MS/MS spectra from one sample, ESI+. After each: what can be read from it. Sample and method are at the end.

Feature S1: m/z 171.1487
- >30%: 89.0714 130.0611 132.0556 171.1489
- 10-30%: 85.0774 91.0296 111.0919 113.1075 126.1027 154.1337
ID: Best ion formula, uncertain: C9H19N2O+. The call may need more than this one scan. RT = 7.4 min

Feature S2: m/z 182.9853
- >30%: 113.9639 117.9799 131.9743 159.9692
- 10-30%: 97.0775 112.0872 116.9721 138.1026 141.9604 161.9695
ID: Reads as inorganic or metal-containing ion. RT = 7.4 min

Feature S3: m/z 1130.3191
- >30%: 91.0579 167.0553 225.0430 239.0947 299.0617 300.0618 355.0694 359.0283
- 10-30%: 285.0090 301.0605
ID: Reads as siloxane background ion. RT = 7.4 min

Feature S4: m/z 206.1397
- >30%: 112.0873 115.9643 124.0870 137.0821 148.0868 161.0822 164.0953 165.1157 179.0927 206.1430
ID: Precursor loses C2H7N to 161.0822. Fragments with one fitting formula: 124.0870 C6H10N3+, 112.0873 C5H10N3+. RT = 7.4 min

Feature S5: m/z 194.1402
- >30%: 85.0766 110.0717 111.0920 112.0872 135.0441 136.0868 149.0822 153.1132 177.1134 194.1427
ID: Precursor loses C2H7N to 149.0822. Fragments with one fitting formula: 112.0872 C5H10N3+, 111.0920 C6H11N2+, 110.0717 C5H8N3+, 85.0766 C4H9N2+. RT = 7.4 min

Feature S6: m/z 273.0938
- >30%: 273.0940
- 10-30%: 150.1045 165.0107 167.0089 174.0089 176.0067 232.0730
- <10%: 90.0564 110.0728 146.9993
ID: Unknown. RT = 7.4 min

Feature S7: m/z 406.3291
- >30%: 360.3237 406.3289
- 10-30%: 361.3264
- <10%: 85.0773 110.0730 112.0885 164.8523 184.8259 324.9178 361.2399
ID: Best ion formula, uncertain: C23H45NNaO3+. A better scan would help confirm this. RT = 7.4 min

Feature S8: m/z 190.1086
- >30%: 149.0820 [C7H9N4+]
- 10-30%: 107.0606 [C6H7N2+] 108.0560 [C5H6N3+] 110.0716 [C5H8N3+] 124.0870 [C6H10N3+] 148.0867 [C8H10N3+] 167.0064 190.1087 [C9H12N5+ (precursor)]
- <10%: 80.0500 [C5H6N+] 150.0885
ID: Ion formula C9H12N5+; adduct and structure open. A better scan would help confirm this. RT = 7.4 min

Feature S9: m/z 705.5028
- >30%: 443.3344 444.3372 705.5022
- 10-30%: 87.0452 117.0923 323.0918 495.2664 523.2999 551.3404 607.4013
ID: Fragments with one fitting formula: 117.0923 C6H13O2+, 87.0452 C4H7O2+. RT = 7.4 min

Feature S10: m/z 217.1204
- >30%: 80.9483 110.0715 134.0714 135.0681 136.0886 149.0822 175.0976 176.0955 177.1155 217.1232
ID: Fragments with one fitting formula: 134.0714 C7H8N3+, 110.0715 C5H8N3+. RT = 7.5 min

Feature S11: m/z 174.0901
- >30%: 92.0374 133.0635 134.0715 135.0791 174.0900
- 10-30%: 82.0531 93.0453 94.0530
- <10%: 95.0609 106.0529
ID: Fragments with one fitting formula: 134.0715 C7H8N3+, 95.0609 C5H7N2+. RT = 7.5 min

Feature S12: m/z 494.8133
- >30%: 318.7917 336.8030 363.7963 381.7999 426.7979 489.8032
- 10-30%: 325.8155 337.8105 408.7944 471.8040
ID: Reads as inorganic or metal-containing ion. RT = 7.5 min

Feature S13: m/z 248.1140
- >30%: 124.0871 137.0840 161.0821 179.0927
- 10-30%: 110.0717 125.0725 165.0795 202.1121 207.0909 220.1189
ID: Fragments with one fitting formula: 124.0871 C6H10N3+, 110.0717 C5H8N3+. RT = 7.5 min

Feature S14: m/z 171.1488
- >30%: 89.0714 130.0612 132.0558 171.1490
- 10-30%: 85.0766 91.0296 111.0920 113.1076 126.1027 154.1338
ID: Best ion formula, uncertain: C9H19N2O+. The call may need more than this one scan. RT = 7.5 min

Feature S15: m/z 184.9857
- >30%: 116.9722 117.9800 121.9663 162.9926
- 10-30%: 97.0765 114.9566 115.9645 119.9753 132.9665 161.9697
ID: Reads as inorganic or metal-containing ion. RT = 7.5 min

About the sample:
Sample origin: Homo sapiens
MS platform: Q Exactive
Preparation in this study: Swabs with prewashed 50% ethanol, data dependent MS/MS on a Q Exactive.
Material: skin or object surface swab
Extract: 50% ethanol swab
Data set: MS Group 4 Person 4.1 through 4.4
Accession: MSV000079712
